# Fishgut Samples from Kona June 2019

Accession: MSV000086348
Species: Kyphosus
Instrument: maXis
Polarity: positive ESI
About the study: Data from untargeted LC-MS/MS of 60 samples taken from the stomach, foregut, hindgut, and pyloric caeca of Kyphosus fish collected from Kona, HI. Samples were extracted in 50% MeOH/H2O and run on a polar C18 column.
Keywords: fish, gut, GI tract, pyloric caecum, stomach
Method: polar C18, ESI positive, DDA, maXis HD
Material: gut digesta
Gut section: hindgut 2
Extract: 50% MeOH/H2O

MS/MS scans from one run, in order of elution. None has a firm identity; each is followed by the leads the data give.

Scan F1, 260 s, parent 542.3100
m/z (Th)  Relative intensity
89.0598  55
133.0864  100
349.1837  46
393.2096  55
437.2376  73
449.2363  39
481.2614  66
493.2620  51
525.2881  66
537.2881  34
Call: Fragments with one fitting formula: 133.0864 C6H13O3+, 89.0598 C4H9O2+.

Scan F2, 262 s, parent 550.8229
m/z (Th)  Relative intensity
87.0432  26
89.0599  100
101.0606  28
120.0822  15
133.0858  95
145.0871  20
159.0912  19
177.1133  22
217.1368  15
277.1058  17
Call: Fragments with one fitting formula: 101.0606 C5H9O2+, 89.0599 C4H9O2+.

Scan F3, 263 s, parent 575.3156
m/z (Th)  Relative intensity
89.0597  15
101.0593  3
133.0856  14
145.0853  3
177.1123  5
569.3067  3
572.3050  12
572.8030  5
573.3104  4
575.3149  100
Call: Fragments with one fitting formula: 89.0597 C4H9O2+.

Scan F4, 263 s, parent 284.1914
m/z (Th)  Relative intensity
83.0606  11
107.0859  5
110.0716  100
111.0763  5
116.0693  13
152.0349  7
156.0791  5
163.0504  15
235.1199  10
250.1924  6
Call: Fragments with one fitting formula: 110.0716 C5H8N3+, 83.0606 C4H7N2+.

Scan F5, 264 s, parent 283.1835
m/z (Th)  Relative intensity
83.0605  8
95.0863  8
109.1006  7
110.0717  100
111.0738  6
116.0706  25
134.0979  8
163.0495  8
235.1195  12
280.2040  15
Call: Fragments with one fitting formula: 95.0863 C7H11+, 83.0605 C4H7N2+.

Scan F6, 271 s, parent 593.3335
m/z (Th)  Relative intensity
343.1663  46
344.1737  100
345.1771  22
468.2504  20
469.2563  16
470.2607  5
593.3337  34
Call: Ion C33H45N4O6+, likely [M+H]+ of C33H44N4O6; structure open.
Chance of each structure for C33H44N4O6 [M+H]+: 0.16 CCC1=C(C)C(Cc2[nH]c(C=C3N=C(CC4NC(=O)C(C)C4CC)C(C)=C3CCC(=O)O)c(CCC(=O)O)c2C)NC1=O (in silico); 0.84 something else
Fragment ions: m/z 343.1663 C19H23N2O4+; m/z 344.1737 C19H24N2O4+•; m/z 468.2504 C26H34N3O5+; m/z 469.2563 C26H35N3O5+•; m/z 593.3337 C33H45N4O6+ precursor

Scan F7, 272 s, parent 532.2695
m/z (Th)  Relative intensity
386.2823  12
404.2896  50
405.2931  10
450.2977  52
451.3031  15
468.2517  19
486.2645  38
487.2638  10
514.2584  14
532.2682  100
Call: Losses from the precursor: H2O to 514.2584, CH2O2 to 486.2645. Formula candidates: C24H42N3O8S+, score 0.62. Top candidate: [M+H]+ of C24H41N3O8S. Under C24H42N3O8S+: main product ions: 514.2584 C24H40N3O7S+, 486.2645 C23H40N3O6S+, 468.2517 C23H38N3O5S+, 450.2977 C24H40N3O5+, 386.2823 C23H36N3O2+.

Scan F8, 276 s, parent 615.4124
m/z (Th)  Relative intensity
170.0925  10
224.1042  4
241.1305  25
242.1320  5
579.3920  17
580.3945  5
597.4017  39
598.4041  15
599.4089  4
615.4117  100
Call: [M+H]+ of C34H54N4O6; best candidate, uncertain: CC(CCC(=O)O)C1CCC2C3C(O)CC4CC(NCCC(=O)NC(Cc5cncn5C)C(=O)O)CCC4(C)C3CCC12C. Likely class: Steroids and steroid derivatives.
Chance of each structure for C34H54N4O6 [M+H]+: 0.54 CC(CCC(=O)O)C1CCC2C3C(O)CC4CC(NCCC(=O)NC(Cc5cncn5C)C(=O)O)CCC4(C)C3CCC12C; 0.06 CC(CCC(=O)NCCC(=O)NC(Cc1cncn1C)C(=O)O)C1CCC2C3CCC4CC(O)CCC4(C)C3CC(O)C12C (in silico); 0.40 something else
Fragment ions: m/z 170.0925 C7H12N3O2+; m/z 224.1042 C10H14N3O3+; m/z 241.1305 C10H17N4O3+; m/z 579.3920 C34H51N4O4+ loss of 2 H2O; m/z 597.4017 C34H53N4O5+ loss of H2O; m/z 615.4117 C34H55N4O6+ precursor

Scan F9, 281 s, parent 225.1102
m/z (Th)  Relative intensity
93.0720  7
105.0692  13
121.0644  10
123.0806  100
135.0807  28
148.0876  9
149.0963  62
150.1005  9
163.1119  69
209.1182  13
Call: Unassigned.

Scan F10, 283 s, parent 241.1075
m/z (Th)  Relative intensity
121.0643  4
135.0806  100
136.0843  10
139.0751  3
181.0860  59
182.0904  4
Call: Ion C12H17O5+, likely [M+H]+ of C12H16O5; structure open.
Chance of each structure for C12H16O5 [M+H]+: 0.44 3,4-dimethyl-5-carboxyethyl-2-furanpropanoic acid, Cc1c(CCC(=O)O)oc(CCC(=O)O)c1C; 0.11 2-(2-carboxyethyl)-4,5-diethylfuran-3-carboxylic acid, CCc1oc(CCC(=O)O)c(C(=O)O)c1CC; 0.07 CC1=C(CCC(=O)O)C(=O)C(CC(=O)O)CC1; 0.05 3-methyl-5-carboxypropyl-2-furanpropanoic acid, Cc1cc(CCCC(=O)O)oc1CCC(=O)O; 0.04 4-[2-(2-carboxyethyl)-4-methylfuran-3-yl]butanoic acid, Cc1coc(CCC(=O)O)c1CCCC(=O)O; 0.29 something else
Fragment ions: m/z 121.0643 C8H9O+; m/z 135.0806 C9H11O+; m/z 181.0860 C10H13O3+ loss of C2H4O2

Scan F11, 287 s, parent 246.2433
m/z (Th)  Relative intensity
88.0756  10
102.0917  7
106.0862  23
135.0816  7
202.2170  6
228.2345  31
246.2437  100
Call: Composition C14H32NO2+; not identified further.
Fragment ions: m/z 202.2170 C12H28NO+ loss of C2H4O; m/z 246.2437 C14H32NO2+ precursor

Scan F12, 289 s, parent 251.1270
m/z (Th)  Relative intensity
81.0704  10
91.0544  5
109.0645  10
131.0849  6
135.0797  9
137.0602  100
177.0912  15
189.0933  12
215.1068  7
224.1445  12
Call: Fragments with one fitting formula: 91.0544 C7H7+, 81.0704 C6H9+. Formula candidates: C14H19O4+, score 0.19.

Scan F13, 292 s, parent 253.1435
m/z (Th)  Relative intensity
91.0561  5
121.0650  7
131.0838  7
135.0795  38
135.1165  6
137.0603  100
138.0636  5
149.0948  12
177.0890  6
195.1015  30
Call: Fragments with one fitting formula: 137.0603 C8H9O2+, 135.1165 C10H15+, 121.0650 C8H9O+.

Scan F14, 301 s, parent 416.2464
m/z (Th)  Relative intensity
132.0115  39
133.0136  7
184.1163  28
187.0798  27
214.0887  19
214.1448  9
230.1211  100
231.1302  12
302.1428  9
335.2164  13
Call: Formula candidates: C21H38NO5S+, score 0.22.

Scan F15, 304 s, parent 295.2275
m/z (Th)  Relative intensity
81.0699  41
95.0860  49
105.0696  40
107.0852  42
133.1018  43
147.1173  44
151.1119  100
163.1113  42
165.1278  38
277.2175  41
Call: Tentatively the lipid FA 18:3;O (C18H30O3, [M+H]+).
Fragment ions: m/z 81.0699 C6H9+; m/z 95.0860 C7H11+; m/z 105.0696 C8H9+; m/z 107.0852 C8H11+; m/z 133.1018 C10H13+; m/z 147.1173 C11H15+; m/z 151.1119 C10H15O+; m/z 163.1113 C11H15O+; m/z 165.1278 C11H17O+; m/z 277.2175 C18H29O2+ loss of H2O

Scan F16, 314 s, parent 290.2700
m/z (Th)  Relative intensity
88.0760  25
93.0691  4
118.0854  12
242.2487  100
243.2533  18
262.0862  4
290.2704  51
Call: Best ion formula, uncertain: C16H36NO3+.
Chance of each structure for C16H36NO3 [M]+: 0.43 dodecyl-hydroxy-bis(2-hydroxyethyl)azanium, CCCCCCCCCCCC[N+](O)(CCO)CCO; 0.57 something else
Fragment ions: m/z 88.0760 C4H10NO+; m/z 93.0691 C7H9+; m/z 242.2487 C15H32NO+ loss of CH4O2; m/z 290.2704 C16H36NO3+ precursor

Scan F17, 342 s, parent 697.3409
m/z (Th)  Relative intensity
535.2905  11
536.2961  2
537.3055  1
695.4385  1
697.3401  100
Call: Ion C33H54NaO14+, likely [M+Na]+ of C33H54O14; structure open. This scan alone may not settle the call.

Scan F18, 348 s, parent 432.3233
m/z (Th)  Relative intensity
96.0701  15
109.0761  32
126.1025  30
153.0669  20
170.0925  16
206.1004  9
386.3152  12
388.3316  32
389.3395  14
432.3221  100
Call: Fragments with one fitting formula: 170.0925 C7H12N3O2+, 126.1025 C6H12N3+, 109.0761 C6H9N2+. Formula candidates: C25H42N3O3+, score 0.22.

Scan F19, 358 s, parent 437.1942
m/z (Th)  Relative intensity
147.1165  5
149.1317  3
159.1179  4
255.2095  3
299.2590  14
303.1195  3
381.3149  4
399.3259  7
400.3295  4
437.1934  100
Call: Best ion formula, uncertain: C24H30NaO6+. This scan alone may not settle the call.

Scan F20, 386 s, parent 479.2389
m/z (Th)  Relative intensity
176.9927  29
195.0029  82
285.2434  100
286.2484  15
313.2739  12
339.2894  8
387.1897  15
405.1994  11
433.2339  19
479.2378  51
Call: Tentatively the lipid LPG 14:0 (C20H41O9P, [M+Na]+).
Fragment ions: m/z 176.9927 C3H7NaO5P+; m/z 195.0029 C3H9NaO6P+; m/z 285.2434 C17H33O3+; m/z 313.2739 C19H37O3+; m/z 433.2339 C19H39NaO7P+ loss of CH2O2; m/z 479.2378 C20H41NaO9P+ precursor

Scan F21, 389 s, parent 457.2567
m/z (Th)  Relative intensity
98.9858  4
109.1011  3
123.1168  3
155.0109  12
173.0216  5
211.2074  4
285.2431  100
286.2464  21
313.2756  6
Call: Tentatively the lipid LPG 14:0 (C20H41O9P, [M+H]+).
Fragment ions: m/z 155.0109 C3H8O5P+; m/z 173.0216 C3H10O6P+; m/z 285.2431 C17H33O3+; m/z 313.2756 C19H37O3+

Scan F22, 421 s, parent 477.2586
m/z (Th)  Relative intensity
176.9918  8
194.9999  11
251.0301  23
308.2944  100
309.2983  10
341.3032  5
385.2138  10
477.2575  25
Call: Composition C21H43NaO8P+; not identified further. Another ion of the same compound would help confirm this.

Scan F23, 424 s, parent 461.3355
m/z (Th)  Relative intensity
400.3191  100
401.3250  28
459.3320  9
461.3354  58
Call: Best ion formula, uncertain: C25H46N2NaO4+.
Fragment ions: m/z 400.3191 C24H43NNaO2+ loss of CH3NO2

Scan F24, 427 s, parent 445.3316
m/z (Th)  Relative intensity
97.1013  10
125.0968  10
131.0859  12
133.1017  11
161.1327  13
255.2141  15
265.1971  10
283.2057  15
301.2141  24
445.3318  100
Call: Ion C28H45O4+, likely [M+H]+ of C28H44O4; structure open.
Chance of each structure for C28H44O4 [M+H]+: 0.21 COC(=O)C1CCC2(C)C1CCC1C2CCC2(C)C1CC1OC3(CCC(C)CO3)C(C)C12; 0.16 COC12CC3C4CC=C5CC(O)CCC5(C)C4CCC3(C)C1C(C)C1(CCC(C)CO1)O2; 0.11 CC1CCC2(OC1)OC1CC3C4CCC5CC(C(=O)O)CCC5(C)C4CCC3(C)C1C2C; 0.52 something else
Fragment ions: m/z 97.1013 C7H13+; m/z 125.0968 C8H13O+; m/z 131.0859 C10H11+; m/z 133.1017 C10H13+; m/z 161.1327 C12H17+; m/z 283.2057 C20H27O+; m/z 445.3318 C28H45O4+ precursor

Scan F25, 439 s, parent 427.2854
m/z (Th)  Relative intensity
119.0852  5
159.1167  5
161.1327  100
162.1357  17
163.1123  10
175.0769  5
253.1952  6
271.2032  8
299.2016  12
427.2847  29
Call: Fragments with one fitting formula: 163.1123 C11H15O+, 161.1327 C12H17+, 159.1167 C12H15+, 119.0852 C9H11+.

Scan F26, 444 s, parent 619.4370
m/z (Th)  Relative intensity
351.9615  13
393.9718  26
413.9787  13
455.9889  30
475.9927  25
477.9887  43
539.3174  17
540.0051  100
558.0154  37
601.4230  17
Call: Not annotated.

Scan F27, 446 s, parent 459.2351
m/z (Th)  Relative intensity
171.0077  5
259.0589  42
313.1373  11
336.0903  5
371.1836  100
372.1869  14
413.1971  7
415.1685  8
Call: Best ion formula, uncertain: C24H36NaO7+.
Fragment ions: m/z 259.0589 C12H12NaO5+; m/z 371.1836 C20H28NaO5+ loss of C4H8O2

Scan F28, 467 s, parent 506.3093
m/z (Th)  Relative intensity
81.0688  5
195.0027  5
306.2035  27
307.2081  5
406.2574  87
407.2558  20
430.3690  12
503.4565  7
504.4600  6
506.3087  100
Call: [M+Na]+ of C26H45NO7; best candidate, uncertain: Tumonoic acid H, CCCCCCCCC(C)C(=O)N1CCCC1C(=O)OC(C(=O)OC(C(=O)O)C(C)C)C(C)C.
Chance of each structure for C26H45NO7 [M+Na]+: 0.55 Tumonoic acid H, CCCCCCCCC(C)C(=O)N1CCCC1C(=O)OC(C(=O)OC(C(=O)O)C(C)C)C(C)C; 0.45 something else
Fragment ions: m/z 306.2035 C16H29NNaO3+; m/z 406.2574 C21H37NNaO5+; m/z 506.3087 C26H45NNaO7+ precursor

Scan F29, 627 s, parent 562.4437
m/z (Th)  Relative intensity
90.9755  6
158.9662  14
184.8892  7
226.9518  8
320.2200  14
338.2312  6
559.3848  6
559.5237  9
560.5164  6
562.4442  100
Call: Best ion formula, uncertain: C32H61NNaO5+.

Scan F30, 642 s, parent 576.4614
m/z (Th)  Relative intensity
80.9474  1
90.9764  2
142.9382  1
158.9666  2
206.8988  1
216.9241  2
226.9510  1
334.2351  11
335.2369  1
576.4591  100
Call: [M+Na]+ of C33H63NO5; a weak lead is CC(C)CCCCCCCCCCCC(=O)OC(CCCCCCCCCCC(C)C)CC(=O)NCC(=O)O or something close to it. Another ion of the same compound would help confirm this.
Fragment ions: m/z 334.2351 C18H33NNaO3+; m/z 576.4591 C33H63NNaO5+ precursor

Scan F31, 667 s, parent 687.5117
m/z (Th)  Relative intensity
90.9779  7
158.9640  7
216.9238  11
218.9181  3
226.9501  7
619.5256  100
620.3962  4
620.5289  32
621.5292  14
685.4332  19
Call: Likely inorganic or metal-containing ion.

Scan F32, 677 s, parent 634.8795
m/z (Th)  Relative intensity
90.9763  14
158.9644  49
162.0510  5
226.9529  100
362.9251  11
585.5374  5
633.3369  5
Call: Likely inorganic or metal-containing ion.

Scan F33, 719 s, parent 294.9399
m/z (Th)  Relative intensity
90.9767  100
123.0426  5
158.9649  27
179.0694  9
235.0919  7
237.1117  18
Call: Probably not a sample metabolite as such: salt cluster ion, C4O4F6Na3+.

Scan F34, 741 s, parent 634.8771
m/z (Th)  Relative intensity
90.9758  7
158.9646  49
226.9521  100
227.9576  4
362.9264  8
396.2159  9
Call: Likely inorganic or metal-containing ion.

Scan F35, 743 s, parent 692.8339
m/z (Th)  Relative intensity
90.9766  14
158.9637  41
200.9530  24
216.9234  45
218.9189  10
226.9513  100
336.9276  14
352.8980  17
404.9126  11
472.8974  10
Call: Likely inorganic or metal-containing ion.
